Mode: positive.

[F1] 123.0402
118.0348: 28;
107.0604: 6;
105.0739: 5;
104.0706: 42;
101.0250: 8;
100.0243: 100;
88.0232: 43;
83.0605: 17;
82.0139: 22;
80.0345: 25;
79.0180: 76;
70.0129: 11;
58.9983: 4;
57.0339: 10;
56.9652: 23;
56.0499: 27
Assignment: Losses from the precursor: HNCO to 80.0345. Fragments with one fitting formula: 57.0339 C3H5O+, 56.0499 C3H6N+. tR 355 s.

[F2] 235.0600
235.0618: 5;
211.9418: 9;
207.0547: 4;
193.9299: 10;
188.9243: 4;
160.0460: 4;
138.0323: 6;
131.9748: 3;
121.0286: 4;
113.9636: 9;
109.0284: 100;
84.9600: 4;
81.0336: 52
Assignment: Tentatively Cirsiumaldehyde, O=Cc1ccc(COCc2ccc(C=O)o2)o1 or a related isomer (C12H10O5, [M+H]+). Estimated probability 0.67. tR 382 s.
Peak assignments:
  81.0336: C5H5O+
  109.0284: C6H5O2+
  121.0286: C7H5O2+
  235.0618: precursor
Chance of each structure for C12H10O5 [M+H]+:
  0.27 Cirsiumaldehyde, O=Cc1ccc(COCc2ccc(C=O)o2)o1
  0.04 3-[(2-formylfuran-3-yl)methoxymethyl]furan-2-carbaldehyde, O=Cc1occc1COCc1ccoc1C=O
  0.69 something else

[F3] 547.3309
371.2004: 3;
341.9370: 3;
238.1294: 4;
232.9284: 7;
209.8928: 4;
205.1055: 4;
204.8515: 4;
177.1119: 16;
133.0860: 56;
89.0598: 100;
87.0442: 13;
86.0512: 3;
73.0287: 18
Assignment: Likely dodecaethylene glycol, OCCOCCOCCOCCOCCOCCOCCOCCOCCOCCOCCOCCO or a close isomer (C24H50O13, [M+H]+). Estimated probability 0.80. tR 382 s.
Peak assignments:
  73.0287: C3H5O2+
  87.0442: C4H7O2+
  89.0598: C4H9O2+
Chance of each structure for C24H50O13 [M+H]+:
  0.41 dodecaethylene glycol, OCCOCCOCCOCCOCCOCCOCCOCCOCCOCCOCCOCCO
  0.59 something else

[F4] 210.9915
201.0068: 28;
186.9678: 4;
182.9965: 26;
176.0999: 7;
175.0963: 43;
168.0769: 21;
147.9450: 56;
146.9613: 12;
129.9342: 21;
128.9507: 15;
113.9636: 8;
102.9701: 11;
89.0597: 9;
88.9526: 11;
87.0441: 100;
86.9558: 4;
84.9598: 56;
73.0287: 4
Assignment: Likely inorganic or metal-containing ion. Estimated probability 0.80. tR 383 s.

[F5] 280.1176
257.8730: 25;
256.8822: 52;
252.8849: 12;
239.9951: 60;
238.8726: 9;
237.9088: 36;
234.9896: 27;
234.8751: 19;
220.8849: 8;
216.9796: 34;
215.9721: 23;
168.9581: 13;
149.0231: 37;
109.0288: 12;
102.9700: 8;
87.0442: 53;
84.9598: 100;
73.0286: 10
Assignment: Fragments with one fitting formula: 109.0288 C6H5O2+, 87.0442 C4H7O2+, 73.0286 C3H5O2+. tR 393 s.

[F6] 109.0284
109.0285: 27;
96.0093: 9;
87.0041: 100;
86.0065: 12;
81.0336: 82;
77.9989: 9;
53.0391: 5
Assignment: Ion formula C6H5O2+; adduct and structure open. Some main peaks are unassigned, so the spectrum may be mixed. tR 396 s.

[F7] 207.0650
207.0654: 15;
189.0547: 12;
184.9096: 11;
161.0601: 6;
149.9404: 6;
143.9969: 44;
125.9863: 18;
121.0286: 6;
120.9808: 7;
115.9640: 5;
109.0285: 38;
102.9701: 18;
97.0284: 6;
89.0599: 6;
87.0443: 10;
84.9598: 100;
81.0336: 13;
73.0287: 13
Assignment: Ion formula probably C11H11O4+. The call may need more than this one scan. Some main peaks are unassigned, so the spectrum may be mixed. tR 399 s.

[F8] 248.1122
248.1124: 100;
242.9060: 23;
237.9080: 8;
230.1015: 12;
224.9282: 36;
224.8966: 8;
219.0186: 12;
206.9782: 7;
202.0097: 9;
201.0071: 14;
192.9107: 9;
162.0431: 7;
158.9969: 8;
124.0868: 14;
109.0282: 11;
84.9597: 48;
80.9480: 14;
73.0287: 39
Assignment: Losses from the precursor: H2O to 230.1015. Fragments with one fitting formula: 124.0868 C6H10N3+, 73.0287 C3H5O2+. tR 401 s.

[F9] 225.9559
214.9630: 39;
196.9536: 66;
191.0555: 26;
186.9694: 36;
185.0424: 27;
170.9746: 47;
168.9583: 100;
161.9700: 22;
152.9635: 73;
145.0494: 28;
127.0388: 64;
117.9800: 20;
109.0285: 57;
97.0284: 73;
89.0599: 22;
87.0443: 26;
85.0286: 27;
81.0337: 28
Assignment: Likely inorganic or metal-containing ion. Estimated probability 0.80. tR 409 s.

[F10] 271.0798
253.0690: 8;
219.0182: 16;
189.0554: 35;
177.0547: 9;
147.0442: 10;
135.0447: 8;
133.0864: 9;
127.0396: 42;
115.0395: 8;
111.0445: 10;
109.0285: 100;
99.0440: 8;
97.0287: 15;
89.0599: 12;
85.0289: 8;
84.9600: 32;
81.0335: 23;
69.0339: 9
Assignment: Fragments with one fitting formula: 115.0395 C5H7O3+, 111.0445 C6H7O2+, 109.0285 C6H5O2+, 99.0440 C5H7O2+, 97.0287 C5H5O2+, 89.0599 C4H9O2+, 85.0289 C4H5O2+, 81.0335 C5H5O+, 69.0339 C4H5O+. tR 423 s.

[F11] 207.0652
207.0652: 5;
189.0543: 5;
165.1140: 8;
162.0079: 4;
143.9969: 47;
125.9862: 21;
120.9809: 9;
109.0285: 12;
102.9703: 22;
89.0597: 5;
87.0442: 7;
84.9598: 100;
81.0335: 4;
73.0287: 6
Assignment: Ion formula probably C11H11O4+. The call may need more than this one scan. Some main peaks are unassigned, so the spectrum may be mixed. tR 459 s.

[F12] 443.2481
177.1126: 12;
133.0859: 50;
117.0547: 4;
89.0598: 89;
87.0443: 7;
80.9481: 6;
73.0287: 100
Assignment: Ion C19H39O11+, likely [M+H]+ of C19H38O11; structure open. Estimated probability 0.76. tR 474 s.
Peak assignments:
  73.0287: C3H5O2+
  87.0443: C4H7O2+
  89.0598: C4H9O2+
  117.0547: C5H9O3+
Chance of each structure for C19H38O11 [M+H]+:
  0.17 O=COCCOCCOCCOCCOCCOCCOCCOCCOCCO (in silico)
  0.05 O=C(O)CCOCCOCCOCCOCCOCCOCCOCCOCCO
  0.78 something else

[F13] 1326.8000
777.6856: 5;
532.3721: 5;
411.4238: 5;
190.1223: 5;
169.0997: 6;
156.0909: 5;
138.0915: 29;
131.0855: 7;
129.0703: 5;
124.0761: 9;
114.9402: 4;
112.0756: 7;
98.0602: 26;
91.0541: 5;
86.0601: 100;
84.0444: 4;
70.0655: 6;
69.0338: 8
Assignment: Fragments with one fitting formula: 138.0915 C8H12NO+, 131.0855 C10H11+, 129.0703 C10H9+, 124.0761 C7H10NO+, 112.0756 C6H10NO+, 98.0602 C5H8NO+, 91.0541 C7H7+, 86.0601 C4H8NO+, 70.0655 C4H8N+, 69.0338 C4H5O+. tR 487 s.

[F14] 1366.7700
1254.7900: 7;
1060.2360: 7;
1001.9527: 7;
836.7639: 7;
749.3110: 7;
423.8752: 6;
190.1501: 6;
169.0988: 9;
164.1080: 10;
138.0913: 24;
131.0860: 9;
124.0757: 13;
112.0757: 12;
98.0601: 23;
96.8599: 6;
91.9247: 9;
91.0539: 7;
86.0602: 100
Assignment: Fragments with one fitting formula: 138.0913 C8H12NO+, 131.0860 C10H11+, 124.0757 C7H10NO+, 112.0757 C6H10NO+, 98.0601 C5H8NO+, 91.0539 C7H7+, 86.0602 C4H8NO+. tR 487 s.

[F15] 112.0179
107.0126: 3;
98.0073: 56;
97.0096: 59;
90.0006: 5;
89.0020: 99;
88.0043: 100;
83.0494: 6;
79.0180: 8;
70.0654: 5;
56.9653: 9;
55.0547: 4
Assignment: Not annotated. tR 512 s.

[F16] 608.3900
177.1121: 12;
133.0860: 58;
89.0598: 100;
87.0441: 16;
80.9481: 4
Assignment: Fragments with one fitting formula: 89.0598 C4H9O2+, 87.0441 C4H7O2+. Possible markers: 89.0598 (polyethylene glycol unit). tR 527 s.

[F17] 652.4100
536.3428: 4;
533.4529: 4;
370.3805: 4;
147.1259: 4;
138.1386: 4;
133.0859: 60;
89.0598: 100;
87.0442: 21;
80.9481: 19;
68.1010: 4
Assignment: Likely HO-PEG14-OH, OCCOCCOCCOCCOCCOCCOCCOCCOCCOCCOCCOCCOCCOCCO or a close isomer (C28H58O15, [M+NH4]+). Class: Organooxygen compounds. Estimated probability 0.79. tR 535 s.
Peak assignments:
  87.0442: C4H7O2+
  89.0598: C4H9O2+
Chance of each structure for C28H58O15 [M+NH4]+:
  0.42 HO-PEG14-OH, OCCOCCOCCOCCOCCOCCOCCOCCOCCOCCOCCOCCOCCOCCO
  0.58 something else

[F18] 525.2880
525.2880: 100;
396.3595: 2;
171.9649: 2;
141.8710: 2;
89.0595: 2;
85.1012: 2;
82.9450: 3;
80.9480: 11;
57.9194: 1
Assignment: Ion formula probably C22H46NaO12+. Another ion of the same compound would help confirm this. tR 560 s.

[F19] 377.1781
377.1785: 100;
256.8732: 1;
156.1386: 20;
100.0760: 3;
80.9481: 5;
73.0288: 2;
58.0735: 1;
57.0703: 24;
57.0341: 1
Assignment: Ion formula C15H30NaO9+; adduct and structure open. Another ion of the same compound would help confirm this. tR 573 s.

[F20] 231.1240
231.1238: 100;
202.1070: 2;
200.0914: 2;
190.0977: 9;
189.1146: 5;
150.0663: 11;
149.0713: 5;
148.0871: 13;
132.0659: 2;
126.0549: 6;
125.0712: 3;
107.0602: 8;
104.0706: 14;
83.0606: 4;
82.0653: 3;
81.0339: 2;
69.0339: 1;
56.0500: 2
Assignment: Ion formula C12H15N4O+; adduct and structure open. Estimated probability 0.99. tR 578 s.
Peak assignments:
  56.0500: C3H6N+
  69.0339: C4H5O+
  81.0339: C5H5O+
  82.0653: C5H8N+
  83.0606: C4H7N2+
  107.0602: C6H7N2+
  125.0712: C6H9N2O+
  148.0871: C8H10N3+
  149.0713: C8H9N2O+
  150.0663: C7H8N3O+
  190.0977: C10H12N3O+
  231.1238: precursor

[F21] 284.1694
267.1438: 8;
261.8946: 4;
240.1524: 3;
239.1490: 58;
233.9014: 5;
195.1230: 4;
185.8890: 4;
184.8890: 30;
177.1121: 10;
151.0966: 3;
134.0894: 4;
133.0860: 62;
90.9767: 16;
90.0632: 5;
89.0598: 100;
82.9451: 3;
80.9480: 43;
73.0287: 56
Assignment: Ion C11H26NO7+, likely [M+NH4]+ of C11H22O7; structure open. Estimated probability 0.90. tR 586 s.
Peak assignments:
  73.0287: C3H5O2+
  89.0598: C4H9O2+
  195.1230: C8H19O5+
  239.1490: C10H23O6+
  267.1438: C11H23O7+
Chance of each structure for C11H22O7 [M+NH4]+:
  0.18 O=COCCOCCOCCOCCOCCO (in silico)
  0.82 something else

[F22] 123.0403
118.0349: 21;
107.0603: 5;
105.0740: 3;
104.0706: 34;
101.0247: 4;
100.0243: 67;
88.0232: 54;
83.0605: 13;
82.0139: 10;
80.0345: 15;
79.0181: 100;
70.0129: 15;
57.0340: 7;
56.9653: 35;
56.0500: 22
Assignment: Losses from the precursor: HNCO to 80.0345. Fragments with one fitting formula: 57.0340 C3H5O+, 56.0500 C3H6N+. tR 595 s.

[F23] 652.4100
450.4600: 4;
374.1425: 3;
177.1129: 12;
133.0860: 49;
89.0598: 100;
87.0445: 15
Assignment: Likely HO-PEG14-OH, OCCOCCOCCOCCOCCOCCOCCOCCOCCOCCOCCOCCOCCOCCO or a close isomer (C28H58O15, [M+NH4]+). Estimated probability 0.81. tR 600 s.
Peak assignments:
  87.0445: C4H7O2+
  89.0598: C4H9O2+
Chance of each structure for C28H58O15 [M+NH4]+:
  0.43 HO-PEG14-OH, OCCOCCOCCOCCOCCOCCOCCOCCOCCOCCOCCOCCOCCOCCO
  0.57 something else

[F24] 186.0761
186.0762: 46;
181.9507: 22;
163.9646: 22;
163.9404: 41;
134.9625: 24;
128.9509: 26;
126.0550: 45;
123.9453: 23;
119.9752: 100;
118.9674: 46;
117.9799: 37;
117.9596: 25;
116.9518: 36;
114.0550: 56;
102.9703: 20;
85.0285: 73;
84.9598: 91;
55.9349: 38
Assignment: Ion formula probably C8H12NO4+. Another ion of the same compound would help confirm this. Some main peaks are unassigned, so the spectrum may be mixed. tR 608 s.

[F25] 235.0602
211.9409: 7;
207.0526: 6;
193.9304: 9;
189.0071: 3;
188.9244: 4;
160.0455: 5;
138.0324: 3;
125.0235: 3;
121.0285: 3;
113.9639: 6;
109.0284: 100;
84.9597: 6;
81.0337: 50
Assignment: Tentatively Cirsiumaldehyde, O=Cc1ccc(COCc2ccc(C=O)o2)o1 or a related isomer (C12H10O5, [M+H]+). Estimated probability 0.67. tR 618 s.
Peak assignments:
  81.0337: C5H5O+
  109.0284: C6H5O2+
Chance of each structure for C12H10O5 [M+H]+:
  0.36 Cirsiumaldehyde, O=Cc1ccc(COCc2ccc(C=O)o2)o1
  0.04 3-[(2-formylfuran-3-yl)methoxymethyl]furan-2-carbaldehyde, O=Cc1occc1COCc1ccoc1C=O
  0.60 something else

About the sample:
Mass spectrometer: Q Exactive
Method: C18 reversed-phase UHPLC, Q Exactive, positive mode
Run type: blank
Dataset: EMP 500 Metabolomics
